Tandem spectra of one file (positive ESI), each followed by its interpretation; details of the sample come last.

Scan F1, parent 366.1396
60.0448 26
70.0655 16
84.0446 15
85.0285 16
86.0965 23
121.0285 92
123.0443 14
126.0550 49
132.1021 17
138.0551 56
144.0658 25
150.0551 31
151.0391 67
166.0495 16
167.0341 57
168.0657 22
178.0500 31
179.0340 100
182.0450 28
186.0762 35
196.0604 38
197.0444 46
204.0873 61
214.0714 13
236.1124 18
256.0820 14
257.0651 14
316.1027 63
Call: [M+H]+ of C14H23NO10; a weak lead is N-acetyl-9-O-acetyl-2-O-methyl-alpha-neuraminic acid, COC1(C(=O)O)CC(O)C(NC(C)=O)C(C(O)C(O)COC(C)=O)O1 or something close to it. Estimated probability 0.50. It comes off at 23 s.
Peaks: m/z 60.0448 C2H6NO+ | m/z 70.0655 C4H8N+ | m/z 84.0446 C4H6NO+ | m/z 85.0285 C4H5O2+ | m/z 86.0965 C5H12N+ | m/z 121.0285 C7H5O2+ | m/z 123.0443 C7H7O2+ | m/z 126.0550 C6H8NO2+ | m/z 132.1021 C6H14NO2+ | m/z 138.0551 C7H8NO2+ | m/z 144.0658 C6H10NO3+ | m/z 150.0551 C8H8NO2+ | m/z 151.0391 C8H7O3+ | m/z 166.0495 C8H8NO3+ | m/z 167.0341 C8H7O4+ | m/z 168.0657 C8H10NO3+ | m/z 178.0500 C9H8NO3+ | m/z 179.0340 C9H7O4+ | m/z 182.0450 C8H8NO4+ | m/z 186.0762 C8H12NO4+ | m/z 196.0604 C9H10NO4+ | m/z 197.0444 C9H9O5+ | m/z 204.0873 C8H14NO5+ | m/z 214.0714 C9H12NO5+ | m/z 236.1124 C9H18NO6+ | m/z 256.0820 C11H14NO6+ | m/z 257.0651 C11H13O7+ | m/z 316.1027 C13H18NO8+ loss of CH6O2
Chance of each structure for C14H23NO10 [M+H]+: N-acetyl-9-O-acetyl-2-O-methyl-alpha-neuraminic acid, COC1(C(=O)O)CC(O)C(NC(C)=O)C(C(O)C(O)COC(C)=O)O1 (0.35) | COC(COC(C)=O)C(O)C1OC(O)(C(=O)O)CC(O)C1NC(C)=O (0.07) | COC1(C(=O)O)CC(OC(C)=O)C(NC(C)=O)C(C(O)C(O)CO)O1 (0.05) | COC(CO)C(O)C1OC(O)(C(=O)O)CC(OC(C)=O)C1NC(C)=O (0.03) | none of these (0.50)

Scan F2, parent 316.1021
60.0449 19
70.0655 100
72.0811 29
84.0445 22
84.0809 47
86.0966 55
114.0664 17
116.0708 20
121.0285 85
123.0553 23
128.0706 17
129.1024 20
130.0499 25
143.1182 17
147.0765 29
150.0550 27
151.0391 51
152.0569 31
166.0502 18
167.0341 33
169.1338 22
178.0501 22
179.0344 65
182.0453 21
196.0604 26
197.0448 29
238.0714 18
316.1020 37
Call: Best ion formula, uncertain: C13H18NO8+. Estimated probability 0.78. It comes off at 24 s.
Peaks: m/z 60.0449 C2H6NO+ | m/z 70.0655 C4H8N+ | m/z 72.0811 C4H10N+ | m/z 84.0445 C4H6NO+ | m/z 84.0809 C5H10N+ | m/z 86.0966 C5H12N+ | m/z 116.0708 C5H10NO2+ | m/z 121.0285 C7H5O2+ | m/z 128.0706 C6H10NO2+ | m/z 130.0499 C5H8NO3+ | m/z 150.0550 C8H8NO2+ | m/z 151.0391 C8H7O3+ | m/z 166.0502 C8H8NO3+ | m/z 167.0341 C8H7O4+ | m/z 178.0501 C9H8NO3+ | m/z 179.0344 C9H7O4+ | m/z 182.0453 C8H8NO4+ | m/z 196.0604 C9H10NO4+ | m/z 197.0448 C9H9O5+ | m/z 238.0714 C11H12NO5+ loss of C2H6O3 | m/z 316.1020 C13H18NO8+ precursor

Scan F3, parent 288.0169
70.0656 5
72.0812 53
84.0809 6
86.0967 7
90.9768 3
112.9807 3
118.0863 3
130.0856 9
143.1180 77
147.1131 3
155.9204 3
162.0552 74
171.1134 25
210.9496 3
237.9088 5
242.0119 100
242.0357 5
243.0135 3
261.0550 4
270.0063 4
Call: Likely formula C10H9NO7S ([M+H]+, ion C10H10NO7S+). Estimated probability 0.88. It comes off at 56 s.
Peaks: m/z 162.0552 C9H8NO2+ | m/z 242.0119 C9H8NO5S+ loss of CH2O2
Chance of each structure for C10H9NO7S [M+H]+: O=C(O)CC1C(=O)Nc2ccc(OS(=O)(=O)O)cc21 (in silico) (0.11) | none of these (0.89)

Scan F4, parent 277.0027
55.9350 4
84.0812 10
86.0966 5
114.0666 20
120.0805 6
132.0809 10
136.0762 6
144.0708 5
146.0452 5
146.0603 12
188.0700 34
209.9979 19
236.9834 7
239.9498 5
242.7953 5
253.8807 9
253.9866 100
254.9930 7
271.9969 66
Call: No formula scored well. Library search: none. It comes off at 64 s.

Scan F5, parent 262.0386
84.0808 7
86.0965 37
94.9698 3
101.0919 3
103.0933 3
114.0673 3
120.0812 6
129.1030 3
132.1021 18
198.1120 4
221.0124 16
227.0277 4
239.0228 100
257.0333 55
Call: Reads as metal adduct ion. Estimated probability 0.54. It comes off at 64 s.

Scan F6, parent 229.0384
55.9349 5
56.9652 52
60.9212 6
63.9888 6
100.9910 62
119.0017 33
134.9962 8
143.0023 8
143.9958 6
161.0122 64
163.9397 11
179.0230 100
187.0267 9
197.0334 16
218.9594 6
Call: Likely calcium adduct ion: CaC8H13O5+. Estimated probability 0.74. It comes off at 105 s.

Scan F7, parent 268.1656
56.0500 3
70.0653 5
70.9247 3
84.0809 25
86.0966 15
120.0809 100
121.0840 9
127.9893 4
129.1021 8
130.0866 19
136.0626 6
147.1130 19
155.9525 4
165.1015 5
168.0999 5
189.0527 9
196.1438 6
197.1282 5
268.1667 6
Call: Best ion formula, uncertain: C13H22N3O3+. Estimated probability 0.75. It comes off at 128 s.
Peaks: m/z 70.0653 C4H8N+ | m/z 84.0809 C5H10N+ | m/z 86.0966 C5H12N+ | m/z 120.0809 C8H10N+ | m/z 129.1021 C6H13N2O+ | m/z 130.0866 C6H12NO2+ | m/z 147.1130 C6H15N2O2+ | m/z 165.1015 C9H13N2O+ | m/z 196.1438 C10H18N3O+ loss of C3H4O2 | m/z 197.1282 C10H17N2O2+ loss of C3H5NO | m/z 268.1667 C13H22N3O3+ precursor
Chance of each structure for C13H18N2O3 [M+NH4]+: COC(=O)C(C)NC(=O)C(N)Cc1ccccc1 (0.10) | none of these (0.90)

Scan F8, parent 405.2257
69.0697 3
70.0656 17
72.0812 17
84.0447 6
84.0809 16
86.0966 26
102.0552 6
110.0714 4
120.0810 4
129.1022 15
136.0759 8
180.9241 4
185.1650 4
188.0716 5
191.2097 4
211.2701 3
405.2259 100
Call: By mass alone: 136.0759 C8H10NO+, 129.1022 C6H13N2O+, 120.0810 C8H10N+, 110.0714 C5H8N3+, 102.0552 C4H8NO2+, 86.0966 C5H12N+, 84.0809 C5H10N+, 84.0447 C4H6NO+, 72.0812 C4H10N+, 70.0656 C4H8N+, 69.0697 C5H9+. Possible markers: 136.0759 (tyrosine immonium), 120.0810 (phenylalanine immonium), 110.0714 (histidine immonium). No formula scored well. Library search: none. It comes off at 136 s.

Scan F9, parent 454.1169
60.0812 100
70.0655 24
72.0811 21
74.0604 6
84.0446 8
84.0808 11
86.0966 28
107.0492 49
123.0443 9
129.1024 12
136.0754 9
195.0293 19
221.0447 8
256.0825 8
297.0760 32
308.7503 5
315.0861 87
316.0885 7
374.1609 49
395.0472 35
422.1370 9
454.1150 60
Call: Mass differences fit SO3 to 374.1609. By mass alone: 129.1024 C6H13N2O+, 123.0443 C7H7O2+, 107.0492 C7H7O+, 86.0966 C5H12N+, 84.0808 C5H10N+, 84.0446 C4H6NO+, 74.0604 C3H8NO+, 72.0811 C4H10N+, 70.0655 C4H8N+, 60.0812 C3H10N+. Possible markers: 86.0966 (leucine or isoleucine immonium), 70.0655 (proline immonium). Tentative formulas, best first: C20H24NO9S+ 0.44. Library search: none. It comes off at 149 s.

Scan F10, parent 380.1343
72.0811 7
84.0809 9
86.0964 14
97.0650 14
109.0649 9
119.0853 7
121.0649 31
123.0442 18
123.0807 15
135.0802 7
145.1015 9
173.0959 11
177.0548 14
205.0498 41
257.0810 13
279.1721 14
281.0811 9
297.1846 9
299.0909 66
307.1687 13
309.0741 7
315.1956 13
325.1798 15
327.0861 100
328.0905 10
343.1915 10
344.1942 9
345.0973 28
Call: Likely formula C18H18O8 ([M+NH4]+, ion C18H22NO8+). Estimated probability 0.89. It comes off at 163 s.
Peaks: m/z 97.0650 C6H9O+ | m/z 109.0649 C7H9O+ | m/z 119.0853 C9H11+ | m/z 121.0649 C8H9O+ | m/z 123.0442 C7H7O2+ | m/z 123.0807 C8H11O+ | m/z 135.0802 C9H11O+ | m/z 145.1015 C11H13+ | m/z 173.0959 C12H13O+ | m/z 177.0548 C10H9O3+ | m/z 205.0498 C11H9O4+ | m/z 257.0810 C15H13O4+ | m/z 281.0811 C17H13O4+ loss of CH9NO4 | m/z 299.0909 C17H15O5+ loss of CH7NO3 | m/z 327.0861 C18H15O6+ loss of 2 H2O + NH3 | m/z 345.0973 C18H17O7+ loss of H2O + NH3
Chance of each structure for C18H18O8 [M+NH4]+: 2,3-bis[(3,4-dihydroxyphenyl)methyl]butanedioic acid, O=C(O)C(Cc1ccc(O)c(O)c1)C(Cc1ccc(O)c(O)c1)C(=O)O (0.22) | 2,2-bis[(3,4-dihydroxyphenyl)methyl]butanedioic acid, O=C(O)CC(Cc1ccc(O)c(O)c1)(Cc1ccc(O)c(O)c1)C(=O)O (0.04) | none of these (0.74)

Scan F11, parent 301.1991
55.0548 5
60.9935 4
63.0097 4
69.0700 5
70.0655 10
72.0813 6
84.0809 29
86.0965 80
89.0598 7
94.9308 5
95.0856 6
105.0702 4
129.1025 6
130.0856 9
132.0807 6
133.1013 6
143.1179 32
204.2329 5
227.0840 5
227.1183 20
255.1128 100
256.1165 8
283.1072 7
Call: By mass alone: 143.1179 C7H15N2O+, 133.1013 C10H13+, 132.0807 C9H10N+, 129.1025 C6H13N2O+, 95.0856 C7H11+, 89.0598 C4H9O2+, 86.0965 C5H12N+, 84.0809 C5H10N+, 72.0813 C4H10N+, 70.0655 C4H8N+, 69.0700 C5H9+. Possible markers: 86.0965 (leucine or isoleucine immonium), 84.0809 (lysine or pipecolate immonium). No formula scored well. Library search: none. It comes off at 170 s.

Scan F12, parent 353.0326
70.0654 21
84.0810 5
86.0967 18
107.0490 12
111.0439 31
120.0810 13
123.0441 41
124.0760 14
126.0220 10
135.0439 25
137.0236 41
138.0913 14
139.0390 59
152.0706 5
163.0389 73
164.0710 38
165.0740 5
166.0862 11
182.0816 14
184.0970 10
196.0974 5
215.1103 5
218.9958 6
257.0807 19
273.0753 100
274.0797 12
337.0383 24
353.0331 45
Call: Mass differences fit SO3 to 273.0753. By mass alone: 139.0390 C7H7O3+, 138.0913 C8H12NO+, 124.0760 C7H10NO+, 123.0441 C7H7O2+, 120.0810 C8H10N+, 111.0439 C6H7O2+, 107.0490 C7H7O+, 86.0967 C5H12N+, 84.0810 C5H10N+, 70.0654 C4H8N+. Possible markers: 86.0967 (leucine or isoleucine immonium), 70.0654 (proline immonium). No formula scored well. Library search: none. It comes off at 184 s.

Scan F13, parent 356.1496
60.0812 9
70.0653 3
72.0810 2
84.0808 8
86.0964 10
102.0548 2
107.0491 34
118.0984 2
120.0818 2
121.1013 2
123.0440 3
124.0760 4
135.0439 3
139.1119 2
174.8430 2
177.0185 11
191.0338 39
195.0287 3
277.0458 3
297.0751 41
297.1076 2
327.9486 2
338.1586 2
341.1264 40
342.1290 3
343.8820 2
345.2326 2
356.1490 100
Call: Best ion formula, uncertain: C20H22NO5+. Estimated probability 0.65. It comes off at 184 s.
Peaks: m/z 60.0812 C3H10N+ | m/z 70.0653 C4H8N+ | m/z 72.0810 C4H10N+ | m/z 84.0808 C5H10N+ | m/z 86.0964 C5H12N+ | m/z 102.0548 C4H8NO2+ | m/z 107.0491 C7H7O+ | m/z 121.1013 C9H13+ | m/z 123.0440 C7H7O2+ | m/z 124.0760 C7H10NO+ | m/z 135.0439 C8H7O2+ | m/z 139.1119 C9H15O+ | m/z 177.0185 C9H5O4+ | m/z 191.0338 C10H7O4+ | m/z 195.0287 C9H7O5+ | m/z 297.0751 C17H13O5+ loss of C3H9N | m/z 341.1264 C19H19NO5+• | m/z 356.1490 C20H22NO5+ precursor

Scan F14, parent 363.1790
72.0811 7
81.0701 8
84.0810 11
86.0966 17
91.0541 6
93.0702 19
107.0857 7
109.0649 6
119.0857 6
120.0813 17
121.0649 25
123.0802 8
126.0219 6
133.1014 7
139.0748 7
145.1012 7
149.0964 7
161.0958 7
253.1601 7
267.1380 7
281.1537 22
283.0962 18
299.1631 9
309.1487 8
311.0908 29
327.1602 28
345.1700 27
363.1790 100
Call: Mass differences fit 3 H2O to 309.1487, CH2O2 + H2O to 299.1631. By mass alone: 149.0964 C10H13O+, 145.1012 C11H13+, 133.1014 C10H13+, 121.0649 C8H9O+, 120.0813 C8H10N+, 119.0857 C9H11+, 109.0649 C7H9O+, 107.0857 C8H11+, 93.0702 C7H9+, 91.0541 C7H7+, 86.0966 C5H12N+, 84.0810 C5H10N+, 81.0701 C6H9+, 72.0811 C4H10N+. Possible markers: 120.0813 (phenylalanine immonium), 91.0541 (benzyl or tropylium), 86.0966 (leucine or isoleucine immonium). No formula scored well. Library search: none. It comes off at 187 s.

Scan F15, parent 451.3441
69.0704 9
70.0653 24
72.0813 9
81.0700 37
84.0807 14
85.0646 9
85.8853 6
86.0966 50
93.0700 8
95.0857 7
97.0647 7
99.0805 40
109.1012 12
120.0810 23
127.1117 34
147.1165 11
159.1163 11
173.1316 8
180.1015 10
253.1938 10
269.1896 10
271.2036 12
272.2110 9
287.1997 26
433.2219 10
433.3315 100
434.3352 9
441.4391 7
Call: Tentative formulas, best first: C28H43N4O+ 0.58. The first would be C28H42N4O as [M+H]+. If C28H43N4O+: main product ions: 433.3315 C28H41N4+, 269.1896 C19H25O+, 173.1316 C13H17+, 159.1163 C12H15+, 147.1165 C11H15+, 127.1117 C8H15O+, 120.0810 C8H10N+, 109.1012 C8H13+, 99.0805 C6H11O+, 97.0647 C6H9O+, 95.0857 C7H11+, 93.0700 C7H9+, 86.0966 C5H12N+, 85.0646 C5H9O+, 84.0807 C5H10N+, 81.0700 C6H9+, 72.0813 C4H10N+, 70.0653 C4H8N+, 69.0704 C5H9+. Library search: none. It comes off at 192 s.
